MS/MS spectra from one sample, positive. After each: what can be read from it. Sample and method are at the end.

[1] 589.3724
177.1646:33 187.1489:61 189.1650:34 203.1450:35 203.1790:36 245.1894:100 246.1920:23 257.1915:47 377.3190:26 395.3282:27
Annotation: Ion formula probably C34H53O8+. Estimated probability 0.80. RT = 6.0 min.
Peak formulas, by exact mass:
  m/z 177.1646 C13H21+
  m/z 187.1489 C14H19+
  m/z 189.1650 C14H21+
  m/z 203.1790 C15H23+
  m/z 245.1894 C17H25O+
  m/z 257.1915 C18H25O+
  m/z 377.3190 C28H41+
  m/z 395.3282 C28H43O+
Candidates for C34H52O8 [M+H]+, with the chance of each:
  C=C1CCC2(C(=O)O)CCC3(C)C(=CCC4C5(C)CCC(OC6OCC(O)C(O)C6O)C(C)(CO)C5CCC43C)C2C1: 15%
  none of these: 85%

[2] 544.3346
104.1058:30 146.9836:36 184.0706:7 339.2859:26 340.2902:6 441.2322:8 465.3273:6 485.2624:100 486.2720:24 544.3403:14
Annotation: C26H52NNaO7P+; most likely C26H52NO7P as [M+Na]+. No structure assigned. Class: Glycerophospholipids. Estimated probability 0.94. RT = 6.1 min.
Peak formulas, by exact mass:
  m/z 104.1058 C5H14NO+
  m/z 146.9836 C4H4O4P+
  m/z 339.2859 C19H40NaO3+
  m/z 485.2624 C23H43NaO7P+ loss of C3H9N
  m/z 544.3403 C26H52NNaO7P+ (precursor)

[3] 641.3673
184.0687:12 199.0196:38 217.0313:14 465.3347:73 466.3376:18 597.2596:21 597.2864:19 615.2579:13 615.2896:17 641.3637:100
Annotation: Composition C35H54NaO9+; not identified further. A better scan would help confirm this. RT = 6.1 min

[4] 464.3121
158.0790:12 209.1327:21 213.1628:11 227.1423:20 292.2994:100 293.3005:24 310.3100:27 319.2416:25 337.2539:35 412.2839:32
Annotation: Likely the lipid LPE O-18:2 (C23H46NO6P, [M+H]+). Estimated probability 0.74. RT = 6.2 min.
Peak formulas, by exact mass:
  m/z 209.1327 C16H17+
  m/z 213.1628 C16H21+
  m/z 292.2994 C20H38N+
  m/z 310.3100 C20H40NO+
  m/z 319.2416 C17H36O3P+
  m/z 412.2839 C19H43NO6P+ loss of C4H4

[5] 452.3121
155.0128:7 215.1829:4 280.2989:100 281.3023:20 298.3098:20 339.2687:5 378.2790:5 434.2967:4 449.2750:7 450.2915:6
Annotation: Likely the lipid LPE O-17:1 (C22H46NO6P, [M+H]+). Estimated probability 0.87. RT = 6.2 min.
Peak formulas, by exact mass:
  m/z 280.2989 C19H38N+
  m/z 298.3098 C19H40NO+
  m/z 378.2790 C19H41NO4P+ loss of C3H6O2

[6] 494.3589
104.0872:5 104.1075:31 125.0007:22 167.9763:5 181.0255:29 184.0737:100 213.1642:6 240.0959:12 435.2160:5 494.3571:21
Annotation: C25H53NO6P+; most likely C25H52NO6P as [M+H]+. No structure assigned. Class: Glycerophospholipids. Estimated probability 0.93. RT = 6.3 min.
Peak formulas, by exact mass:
  m/z 104.1075 C5H14NO+
  m/z 125.0007 C2H6O4P+
  m/z 181.0255 C5H10O5P+
  m/z 184.0737 C5H15NO4P+
  m/z 213.1642 C16H21+
  m/z 494.3571 C25H53NO6P+ (precursor)

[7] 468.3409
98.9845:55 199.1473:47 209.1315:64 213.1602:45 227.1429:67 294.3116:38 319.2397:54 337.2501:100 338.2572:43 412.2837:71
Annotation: Ion formula probably C23H51NO6P+. A better scan would help confirm this. Estimated probability 0.77. RT = 6.5 min.
Peak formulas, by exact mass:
  m/z 98.9845 H4O4P+
  m/z 199.1473 C15H19+
  m/z 227.1429 C16H19O+
  m/z 319.2397 C17H36O3P+
  m/z 337.2501 C17H38O4P+
  m/z 412.2837 C19H43NO6P+ loss of C4H8

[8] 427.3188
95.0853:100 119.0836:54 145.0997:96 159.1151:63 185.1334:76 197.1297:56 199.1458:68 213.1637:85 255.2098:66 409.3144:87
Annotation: Composition C28H43O3+; not identified further. Some main peaks are unassigned, so the spectrum may be mixed. RT = 6.5 min

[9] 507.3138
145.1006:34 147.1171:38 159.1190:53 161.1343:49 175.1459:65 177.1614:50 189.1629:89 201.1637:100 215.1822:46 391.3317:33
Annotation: Fragments with one fitting formula: 147.1171 C11H15+. RT = 6.5 min

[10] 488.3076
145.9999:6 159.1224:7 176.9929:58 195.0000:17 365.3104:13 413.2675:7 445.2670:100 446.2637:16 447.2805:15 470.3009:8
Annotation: Tentatively the lipid LPE O-18:1 (C23H48NO6P, [M+Na]+). Estimated probability 0.59. RT = 6.5 min.
Peak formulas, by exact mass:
  m/z 145.9999 C4H5NO3P+
  m/z 176.9929 C3H7NaO5P+
  m/z 445.2670 C21H43NaO6P+ loss of C2H5N
  m/z 446.2637 C20H42NNaO6P+ loss of C3H6
  m/z 447.2805 C21H45NaO6P+ loss of C2H3N
  m/z 470.3009 C23H46NNaO5P+ loss of H2O

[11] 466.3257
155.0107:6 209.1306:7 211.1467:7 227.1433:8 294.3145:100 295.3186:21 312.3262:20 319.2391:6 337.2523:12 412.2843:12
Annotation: Composition C23H49NO6P+; not identified further. A better scan would help confirm this. Estimated probability 0.94. RT = 6.6 min.
Peak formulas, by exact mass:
  m/z 155.0107 C3H8O5P+
  m/z 227.1433 C16H19O+
  m/z 294.3145 C20H40N+
  m/z 312.3262 C20H42NO+
  m/z 319.2391 C17H36O3P+
  m/z 337.2523 C17H38O4P+
  m/z 412.2843 C19H43NO6P+ loss of C4H6

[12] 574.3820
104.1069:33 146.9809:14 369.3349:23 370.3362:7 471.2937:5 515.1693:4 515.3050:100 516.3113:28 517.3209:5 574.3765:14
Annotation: Composition C28H58NNaO7P+; not identified further. A better scan would help confirm this. Some main peaks are unassigned, so the spectrum may be mixed. RT = 6.6 min

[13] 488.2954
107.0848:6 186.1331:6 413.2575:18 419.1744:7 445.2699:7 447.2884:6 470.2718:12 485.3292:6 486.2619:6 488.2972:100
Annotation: Ion formula probably C26H43NNaO6+. A better scan would help confirm this. RT = 6.7 min

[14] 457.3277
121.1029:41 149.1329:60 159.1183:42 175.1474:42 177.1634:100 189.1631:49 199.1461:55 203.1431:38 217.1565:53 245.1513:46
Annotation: C29H45O4+; most likely C29H44O4 as [M+H]+. No structure assigned. Estimated probability 0.80. RT = 6.7 min.
Peak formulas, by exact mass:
  m/z 149.1329 C11H17+
  m/z 159.1183 C12H15+
  m/z 175.1474 C13H19+
  m/z 177.1634 C13H21+
  m/z 189.1631 C14H21+
  m/z 203.1431 C14H19O+
  m/z 245.1513 C16H21O2+

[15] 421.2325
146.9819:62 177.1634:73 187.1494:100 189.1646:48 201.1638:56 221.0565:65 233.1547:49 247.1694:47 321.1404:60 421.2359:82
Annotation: Tentatively Tri(butoxyethyl)phosphate, CCCCOCCOP(=O)(OCCOCCCC)OCCOCCCC (C18H39O7P, [M+Na]+). Class: Organic phosphoric acids and derivatives. A better scan would help confirm this. Estimated probability 0.52. RT = 6.9 min.
Peak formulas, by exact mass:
  m/z 146.9819 C2H5NaO4P+
  m/z 177.1634 C13H21+
  m/z 187.1494 C14H19+
  m/z 189.1646 C14H21+
  m/z 201.1638 C15H21+
  m/z 233.1547 C15H21O2+
  m/z 247.1694 C16H23O2+
  m/z 421.2359 C18H39NaO7P+ (precursor)
Candidates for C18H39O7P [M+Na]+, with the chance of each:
  Tri(butoxyethyl)phosphate, CCCCOCCOP(=O)(OCCOCCCC)OCCOCCCC: 63%
  tris[1-(2-methylpropoxy)ethyl] phosphate, CC(C)COC(C)OP(=O)(OC(C)OCC(C)C)OC(C)OCC(C)C: 3%
  none of these: 34%

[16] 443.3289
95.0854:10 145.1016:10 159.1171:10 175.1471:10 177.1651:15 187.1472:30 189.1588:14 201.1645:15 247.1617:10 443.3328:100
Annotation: Candidate ion formulas, none certain: C24H47N2O3S+ (score 0.42, explains 88%). Fragments with one fitting formula: 159.1171 C12H15+, 145.1016 C11H13+, 95.0854 C7H11+. RT = 6.9 min

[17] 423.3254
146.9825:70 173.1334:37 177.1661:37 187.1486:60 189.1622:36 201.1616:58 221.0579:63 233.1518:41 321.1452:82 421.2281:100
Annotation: Composition C29H43O2+; not identified further. A better scan would help confirm this. Some main peaks are unassigned, so the spectrum may be mixed. RT = 6.9 min

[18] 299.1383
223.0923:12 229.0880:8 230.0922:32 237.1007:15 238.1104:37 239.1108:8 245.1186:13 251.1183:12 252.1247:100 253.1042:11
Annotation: Candidate ion formulas, none certain: C17H19N2O3+ (score 0.68, explains 62%). Top candidate: [M+H]+ of C17H18N2O3. Under C17H19N2O3+: peaks explained: 251.1183 C16H15N2O+, 245.1186 C15H17O3+, 237.1007 C15H13N2O+. RT = 7.0 min

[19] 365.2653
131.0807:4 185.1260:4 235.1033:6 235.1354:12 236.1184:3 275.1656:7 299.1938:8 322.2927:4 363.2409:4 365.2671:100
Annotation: Ion formula probably C22H37O4+. A better scan would help confirm this. RT = 7.1 min

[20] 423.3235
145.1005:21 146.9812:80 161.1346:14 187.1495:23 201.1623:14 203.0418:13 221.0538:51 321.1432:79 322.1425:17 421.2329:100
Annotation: Composition C29H43O2+; not identified further. A better scan would help confirm this. Some main peaks are unassigned, so the spectrum may be mixed. RT = 7.5 min

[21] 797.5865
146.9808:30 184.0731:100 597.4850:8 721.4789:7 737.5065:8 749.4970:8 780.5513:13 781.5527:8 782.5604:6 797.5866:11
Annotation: Ion formula probably C45H83NO8P+. RT = 8.0 min

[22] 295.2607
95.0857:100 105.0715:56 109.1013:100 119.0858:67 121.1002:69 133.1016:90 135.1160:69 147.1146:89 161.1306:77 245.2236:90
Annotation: Likely the lipid FA 18:2 methyl ester (C19H34O2, [M+H]+). Estimated probability 0.76. RT = 8.0 min.
Peak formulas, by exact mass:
  m/z 95.0857 C7H11+
  m/z 109.1013 C8H13+
  m/z 119.0858 C9H11+
  m/z 121.1002 C9H13+
  m/z 133.1016 C10H13+
  m/z 135.1160 C10H15+

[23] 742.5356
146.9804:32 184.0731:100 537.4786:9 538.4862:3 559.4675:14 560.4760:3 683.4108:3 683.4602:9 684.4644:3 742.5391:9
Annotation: Ion formula probably C39H78NNaO8P+. Class: Glycerophospholipids. Estimated probability 0.82. RT = 8.1 min.
Peak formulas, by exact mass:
  m/z 146.9804 C2H5NaO4P+
  m/z 683.4602 C36H69NaO8P+ loss of C3H9N
  m/z 742.5391 C39H78NNaO8P+ (precursor)

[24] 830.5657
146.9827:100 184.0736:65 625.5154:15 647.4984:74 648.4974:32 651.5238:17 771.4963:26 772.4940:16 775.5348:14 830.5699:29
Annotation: Likely the lipid PC 38:5 (C46H82NO8P, [M+Na]+). Estimated probability 0.89. RT = 8.1 min.
Peak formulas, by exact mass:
  m/z 771.4963 C43H73NaO8P+ loss of C3H9N
  m/z 772.4940 C42H72NNaO8P+ loss of C4H10
  m/z 830.5699 C46H82NNaO8P+ (precursor)

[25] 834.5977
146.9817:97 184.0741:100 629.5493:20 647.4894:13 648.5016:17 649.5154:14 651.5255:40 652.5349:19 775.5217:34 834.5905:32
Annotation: C48H85NO8P+; most likely C48H84NO8P as [M+H]+. No structure assigned. Class: Glycerophospholipids. A better scan would help confirm this. Estimated probability 0.84. RT = 8.2 min.
Peak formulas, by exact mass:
  m/z 629.5493 C41H73O4+
  m/z 648.5016 C35H71NO7P+
  m/z 775.5217 C45H76O8P+ loss of C3H9N

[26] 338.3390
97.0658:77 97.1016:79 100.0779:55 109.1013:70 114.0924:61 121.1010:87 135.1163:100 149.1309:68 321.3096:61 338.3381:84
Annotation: Candidate ion formulas, none certain: C22H44NO+ (score 0.57, explains 68%). Top candidate: [M+H]+ of C22H43NO. Under C22H44NO+: assigned ions: 135.1163 C10H15+, 121.1010 C9H13+, 114.0924 C6H12NO+, 109.1013 C8H13+, 97.1016 C7H13+, 97.0658 C6H9O+. RT = 8.3 min

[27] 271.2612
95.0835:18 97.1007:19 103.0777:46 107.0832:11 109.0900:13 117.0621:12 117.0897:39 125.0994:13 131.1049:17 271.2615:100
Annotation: Composition C17H35O2+; not identified further. RT = 8.3 min

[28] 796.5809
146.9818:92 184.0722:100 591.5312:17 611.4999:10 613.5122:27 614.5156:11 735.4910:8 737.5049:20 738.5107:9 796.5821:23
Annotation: C45H83NO8P+; most likely C45H82NO8P as [M+H]+. No structure assigned. A better scan would help confirm this. Estimated probability 0.76. RT = 8.5 min.
Peak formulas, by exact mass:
  m/z 184.0722 C5H15NO4P+
  m/z 737.5049 C42H74O8P+ loss of C3H9N
  m/z 796.5821 C45H83NO8P+ (precursor)

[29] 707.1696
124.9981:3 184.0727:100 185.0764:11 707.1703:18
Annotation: Reads as siloxane background ion. A better scan would help confirm this. Estimated probability 0.93. RT = 8.6 min

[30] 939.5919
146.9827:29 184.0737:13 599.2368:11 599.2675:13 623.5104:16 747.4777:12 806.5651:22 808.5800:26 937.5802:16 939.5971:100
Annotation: Not annotated. RT = 8.7 min

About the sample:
Source given for the study: animalia
Acquired on: maXis
Preparation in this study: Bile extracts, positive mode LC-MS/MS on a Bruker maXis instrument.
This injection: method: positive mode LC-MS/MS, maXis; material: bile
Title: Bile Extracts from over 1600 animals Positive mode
Keywords: Bile Acids, Animals, Bile Salts
